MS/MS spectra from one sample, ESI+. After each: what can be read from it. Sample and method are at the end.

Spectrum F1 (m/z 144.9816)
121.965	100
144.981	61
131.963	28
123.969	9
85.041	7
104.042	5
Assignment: Tentative composition C2H7ClO3P+. Some main peaks are unassigned, so the spectrum may be mixed. RT 726 s.

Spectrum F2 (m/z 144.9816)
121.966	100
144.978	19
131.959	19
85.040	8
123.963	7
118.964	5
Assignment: Likely inorganic or metal-containing ion. RT 727 s.

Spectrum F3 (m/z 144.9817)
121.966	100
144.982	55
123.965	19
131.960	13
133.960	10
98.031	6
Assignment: Likely inorganic or metal-containing ion. RT 727 s.

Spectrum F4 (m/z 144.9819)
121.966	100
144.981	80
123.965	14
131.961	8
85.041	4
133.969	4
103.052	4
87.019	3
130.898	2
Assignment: Likely inorganic or metal-containing ion. RT 730 s.

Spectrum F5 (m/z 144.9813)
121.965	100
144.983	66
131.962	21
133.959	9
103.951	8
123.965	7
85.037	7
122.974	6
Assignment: Likely inorganic or metal-containing ion. RT 732 s.

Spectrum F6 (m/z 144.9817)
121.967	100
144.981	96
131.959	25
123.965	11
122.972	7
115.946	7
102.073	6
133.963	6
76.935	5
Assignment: Likely inorganic or metal-containing ion. RT 732 s.

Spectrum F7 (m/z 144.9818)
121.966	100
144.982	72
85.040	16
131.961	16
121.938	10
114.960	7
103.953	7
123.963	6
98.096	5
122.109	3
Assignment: Likely inorganic or metal-containing ion. RT 730 s.

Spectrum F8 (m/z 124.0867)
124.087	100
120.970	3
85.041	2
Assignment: Ion formula C6H10N3+; adduct and structure open. This scan alone may not settle the call. RT 726 s.

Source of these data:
Source: Citrus sinensis
Mass spectrometer: maXis 4G
Study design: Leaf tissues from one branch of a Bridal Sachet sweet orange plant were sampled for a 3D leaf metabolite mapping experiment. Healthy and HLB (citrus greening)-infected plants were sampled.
Extract: ethanol (100%)
Material: leaf
Project: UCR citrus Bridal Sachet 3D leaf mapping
